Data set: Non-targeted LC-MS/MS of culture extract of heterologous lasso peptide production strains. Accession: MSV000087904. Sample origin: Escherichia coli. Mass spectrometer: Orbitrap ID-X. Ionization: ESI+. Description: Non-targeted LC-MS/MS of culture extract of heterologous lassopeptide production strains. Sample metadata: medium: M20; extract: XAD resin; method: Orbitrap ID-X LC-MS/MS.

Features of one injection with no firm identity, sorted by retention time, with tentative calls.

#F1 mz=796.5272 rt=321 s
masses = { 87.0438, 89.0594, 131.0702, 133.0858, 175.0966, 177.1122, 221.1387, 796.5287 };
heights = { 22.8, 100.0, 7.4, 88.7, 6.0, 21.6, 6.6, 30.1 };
ann = ["C4H7O2+", "C4H9O2+", "C6H11O3+", "", "C8H15O4+", "C8H17O4+", "C10H21O5+", "C36H78NO17+ precursor"]
Which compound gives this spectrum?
Likely formula C36H74O17 ([M+NH4]+, ion C36H78NO17+). Confidence 0.77.

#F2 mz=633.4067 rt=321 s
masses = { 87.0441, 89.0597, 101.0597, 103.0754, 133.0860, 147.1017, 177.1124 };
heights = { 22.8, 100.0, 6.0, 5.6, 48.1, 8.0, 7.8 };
ann = ["C4H7O2+", "C4H9O2+", "C5H9O2+", "C5H11O2+", "", "C7H15O3+", "C8H17O4+"]
Annotation?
Ion formula probably C29H61O14+. Class: Organooxygen compounds. Confidence 0.72.

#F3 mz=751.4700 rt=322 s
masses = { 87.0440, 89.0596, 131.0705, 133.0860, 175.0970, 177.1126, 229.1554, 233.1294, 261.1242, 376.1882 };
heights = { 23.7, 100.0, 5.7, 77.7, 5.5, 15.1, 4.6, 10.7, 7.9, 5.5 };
ann = ["C4H7O2+", "C4H9O2+", "C6H11O3+", "", "C8H15O4+", "C8H17O4+", "", "", "", ""]
What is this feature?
Ion formula probably C34H71O17+. Another ion of the same compound would help confirm this. Confidence 0.88.

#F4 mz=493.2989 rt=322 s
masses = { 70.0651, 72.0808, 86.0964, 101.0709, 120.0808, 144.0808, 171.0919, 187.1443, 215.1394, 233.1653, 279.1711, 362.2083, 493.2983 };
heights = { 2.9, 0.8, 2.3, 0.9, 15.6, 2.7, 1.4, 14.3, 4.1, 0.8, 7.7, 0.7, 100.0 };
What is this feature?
Low-mass fragments fit 171.0919 C11H11N2+, 144.0808 C10H10N+, 120.0808 C8H10N+, 101.0709 C4H9N2O+, 86.0964 C5H12N+, 70.0651 C4H8N+. Often a marker: 120.0808 (phenylalanine immonium), 70.0651 (proline immonium); isomers are possible.

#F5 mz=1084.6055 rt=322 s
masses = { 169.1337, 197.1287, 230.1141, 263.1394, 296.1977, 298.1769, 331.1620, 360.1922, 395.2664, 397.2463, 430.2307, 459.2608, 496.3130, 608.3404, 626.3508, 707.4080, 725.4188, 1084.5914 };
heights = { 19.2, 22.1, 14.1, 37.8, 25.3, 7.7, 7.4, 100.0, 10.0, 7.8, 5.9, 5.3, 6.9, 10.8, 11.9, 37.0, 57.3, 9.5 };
ann = ["C9H17N2O+", "C10H17N2O2+", "", "C14H19N2O3+", "C15H26N3O3+", "", "", "", "", "C20H29N8O+", "", "", "", "", "", "", "", "C52H82N11O14+ precursor"]
Annotation?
[M+H]+ of C52H81N11O14; a weak lead is CC(C)C(NC(=O)C(NC(=O)C1CCCN1C(=O)C(NC(=O)C(CCC(N)=O)NC(=O)C(N)C(C)O)C(C)O)C(C)C)C(=O)NC(C(=O)N1CCCC1C(=O)N1CCCC1C(=O)NC(Cc1ccccc1)C(=O)O)C(C)C or something close to it. Confidence 0.51.
Structure candidates for C52H81N11O14 [M+H]+, most likely first: CC(C)C(NC(=O)C(NC(=O)C1CCCN1C(=O)C(NC(=O)C(CCC(N)=O)NC(=O)C(N)C(C)O)C(C)O)C(C)C)C(=O)NC(C(=O)N1CCCC1C(=O)N1CCCC1C(=O)NC(Cc1ccccc1)C(=O)O)C(C)C: 0.15; something else: 0.85

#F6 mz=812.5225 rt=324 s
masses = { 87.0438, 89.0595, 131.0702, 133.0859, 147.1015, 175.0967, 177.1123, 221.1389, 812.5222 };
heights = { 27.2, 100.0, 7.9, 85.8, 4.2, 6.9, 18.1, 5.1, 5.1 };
ann = ["C4H7O2+", "C4H9O2+", "C6H11O3+", "", "C7H15O3+", "C8H15O4+", "C8H17O4+", "C10H21O5+", "C36H78NO18+ precursor"]
Annotation?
Likely formula C36H74O18 ([M+NH4]+, ion C36H78NO18+). A better scan would help confirm this. Confidence 0.84.
Structure candidates for C36H74O18 [M+NH4]+, most likely first: CCC(COCCOCCOCCOCCOCCO)(COCCOCCOCCOCCOCCO)COCCOCCOCCOCCOCCO: 0.29; CCC(COCCOCCOCCOCCO)(COCCOCCOCCOCCO)COCCOCCOCCOCCOCCOCCOCCO (in silico): 0.04; CCC(CO)(COCCOCCOCCOCCOCCOCCOCCO)COCCOCCOCCOCCOCCOCCOCCOCCO (in silico): 0.03; something else: 0.64

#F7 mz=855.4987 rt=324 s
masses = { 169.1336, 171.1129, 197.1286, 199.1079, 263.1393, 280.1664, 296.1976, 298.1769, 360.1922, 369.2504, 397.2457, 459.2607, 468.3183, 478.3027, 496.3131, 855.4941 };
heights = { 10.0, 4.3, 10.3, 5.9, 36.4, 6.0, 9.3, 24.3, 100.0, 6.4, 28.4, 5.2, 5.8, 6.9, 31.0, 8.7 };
ann = ["C9H17N2O+", "C8H15N2O2+", "C10H17N2O2+", "C9H15N2O3+", "C14H19N2O3+", "C14H22N3O3+", "C15H26N3O3+", "", "", "", "", "", "", "", "", "C43H67N8O10+ precursor"]
What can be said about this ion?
[M+H]+ of C43H66N8O10; a weak lead is CC(C)C(NC(=O)C(NC(=O)C1CCCN1C(=O)C(N)C(C)O)C(C)C)C(=O)NC(C(=O)N1CCCC1C(=O)N1CCCC1C(=O)NC(Cc1ccccc1)C(=O)O)C(C)C or something close to it. Confidence 0.64.
Structure candidates for C43H66N8O10 [M+H]+, most likely first: CC(C)C(NC(=O)C(NC(=O)C1CCCN1C(=O)C(N)C(C)O)C(C)C)C(=O)NC(C(=O)N1CCCC1C(=O)N1CCCC1C(=O)NC(Cc1ccccc1)C(=O)O)C(C)C: 0.64; something else: 0.36

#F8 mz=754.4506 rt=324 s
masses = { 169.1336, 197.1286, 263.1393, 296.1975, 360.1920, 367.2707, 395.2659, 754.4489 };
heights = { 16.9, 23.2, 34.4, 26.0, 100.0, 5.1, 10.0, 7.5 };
ann = ["C9H17N2O+", "C10H17N2O2+", "C14H19N2O3+", "C15H26N3O3+", "", "C19H35N4O3+", "C20H35N4O4+", "C39H60N7O8+ precursor"]
Identity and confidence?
Likely formula C39H59N7O8 ([M+H]+, ion C39H60N7O8+). Confidence 0.87.
Structure candidates for C39H59N7O8 [M+H]+, most likely first: CC(C)C(N)C(=O)N1CCCC1C(=O)NC(C(=O)NC(C(=O)N1CCCC1C(=O)N1CCCC1C(=O)NC(Cc1ccccc1)C(=O)O)C(C)C)C(C)C (in silico): 0.12; something else: 0.88

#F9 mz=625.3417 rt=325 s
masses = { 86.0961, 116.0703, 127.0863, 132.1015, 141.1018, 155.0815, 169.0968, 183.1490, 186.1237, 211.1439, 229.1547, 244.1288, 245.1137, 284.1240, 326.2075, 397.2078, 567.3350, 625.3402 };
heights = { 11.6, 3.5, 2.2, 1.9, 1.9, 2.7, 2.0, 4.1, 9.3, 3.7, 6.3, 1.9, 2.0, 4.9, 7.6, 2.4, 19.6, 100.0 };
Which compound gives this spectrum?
Low-mass fragments fit 155.0815 C7H11N2O2+, 127.0863 C6H11N2O+, 116.0703 C5H10NO2+, 86.0961 C5H12N+. Often a marker: 86.0961 (leucine or isoleucine immonium); isomers are possible.

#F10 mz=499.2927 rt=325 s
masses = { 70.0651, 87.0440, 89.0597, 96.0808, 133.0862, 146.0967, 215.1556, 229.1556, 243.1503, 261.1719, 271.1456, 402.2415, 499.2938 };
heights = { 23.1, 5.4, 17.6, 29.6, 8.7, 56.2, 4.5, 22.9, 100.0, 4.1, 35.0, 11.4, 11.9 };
ann = ["C4H8N+", "C4H7O2+", "", "C6H10N+", "", "C10H12N+", "", "C11H21N2O3+", "C15H19N2O+", "C14H21N4O+", "", "", "C27H39N4O5+ precursor"]
Identity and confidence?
Likely formula C27H38N4O5 ([M+H]+, ion C27H39N4O5+). A better scan would help confirm this. Confidence 0.80.

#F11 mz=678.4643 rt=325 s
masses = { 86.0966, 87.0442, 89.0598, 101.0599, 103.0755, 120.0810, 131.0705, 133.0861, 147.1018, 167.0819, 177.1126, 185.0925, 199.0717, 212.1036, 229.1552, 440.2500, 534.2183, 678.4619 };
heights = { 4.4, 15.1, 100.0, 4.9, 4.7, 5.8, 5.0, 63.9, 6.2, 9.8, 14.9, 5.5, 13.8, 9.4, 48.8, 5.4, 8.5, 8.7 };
ann = ["", "C4H7O2+", "C4H9O2+", "C5H9O2+", "C5H11O2+", "", "C6H11O3+", "", "C7H15O3+", "", "C8H17O4+", "", "", "", "", "", "", "C31H68NO14+ precursor"]
What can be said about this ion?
Likely formula C31H64O14 ([M+NH4]+, ion C31H68NO14+). Class: Organooxygen compounds. A better scan would help confirm this. Confidence 0.85.

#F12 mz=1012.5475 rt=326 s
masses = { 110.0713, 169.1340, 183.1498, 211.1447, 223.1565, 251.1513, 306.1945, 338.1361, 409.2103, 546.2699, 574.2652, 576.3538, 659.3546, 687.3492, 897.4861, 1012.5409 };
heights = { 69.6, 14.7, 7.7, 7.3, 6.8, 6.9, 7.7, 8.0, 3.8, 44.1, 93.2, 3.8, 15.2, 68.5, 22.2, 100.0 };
ann = ["C5H8N3+", "C9H17N2O+", "C10H19N2O+", "C11H19N2O2+", "", "C12H19N4O2+", "", "", "", "", "", "", "", "", "", "C48H74N11O13+ precursor"]
Which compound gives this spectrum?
Likely formula C48H73N11O13 ([M+H]+, ion C48H74N11O13+). Confidence 0.74.

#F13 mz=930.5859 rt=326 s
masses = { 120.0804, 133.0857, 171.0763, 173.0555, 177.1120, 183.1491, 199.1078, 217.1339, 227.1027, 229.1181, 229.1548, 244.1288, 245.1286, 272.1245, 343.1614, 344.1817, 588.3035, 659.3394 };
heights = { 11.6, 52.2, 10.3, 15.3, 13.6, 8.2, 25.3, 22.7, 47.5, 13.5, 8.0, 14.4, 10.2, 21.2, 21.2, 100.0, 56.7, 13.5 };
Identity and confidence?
Ion formula probably C41H88NO21+. A better scan would help confirm this.

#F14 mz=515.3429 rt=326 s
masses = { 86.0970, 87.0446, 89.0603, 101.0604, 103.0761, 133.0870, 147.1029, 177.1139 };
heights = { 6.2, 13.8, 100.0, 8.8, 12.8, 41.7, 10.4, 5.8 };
ann = ["", "C4H7O2+", "C4H9O2+", "C5H9O2+", "C5H11O2+", "", "", ""]
Which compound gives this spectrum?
Ion formula probably C24H51O11+. Another ion of the same compound would help confirm this. Confidence 0.89.

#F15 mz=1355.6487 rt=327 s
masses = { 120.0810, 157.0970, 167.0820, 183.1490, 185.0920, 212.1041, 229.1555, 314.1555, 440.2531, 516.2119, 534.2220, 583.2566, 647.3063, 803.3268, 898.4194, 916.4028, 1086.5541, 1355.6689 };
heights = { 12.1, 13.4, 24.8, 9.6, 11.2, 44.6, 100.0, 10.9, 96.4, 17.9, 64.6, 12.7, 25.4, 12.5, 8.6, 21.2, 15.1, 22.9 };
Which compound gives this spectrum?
Low-mass fragments fit 167.0820 C8H11N2O2+, 157.0970 C7H13N2O2+, 120.0810 C8H10N+.
